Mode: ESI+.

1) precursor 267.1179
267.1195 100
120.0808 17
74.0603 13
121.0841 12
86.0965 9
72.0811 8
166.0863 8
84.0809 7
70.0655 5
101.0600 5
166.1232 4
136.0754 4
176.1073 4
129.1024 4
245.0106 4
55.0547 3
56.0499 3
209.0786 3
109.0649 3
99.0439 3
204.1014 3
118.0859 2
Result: Small ions: 166.1232 C10H16NO+, 120.0808 C8H10N+, 118.0859 C5H12NO2+, 86.0965 C5H12N+, 84.0809 C5H10N+, 74.0603 C3H8NO+, 72.0811 C4H10N+, 70.0655 C4H8N+, 56.0499 C3H6N+, 55.0547 C4H7+. tR 76 s.

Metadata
Species: Homo sapiens
Mass spectrometer: Q Exactive
Method: C18 positive ESI, Q Exactive
Clinical group: healthy
Material: feces
Extract: ethanol-water (9:1)
Data set: Amerindians UrbanizationGradient
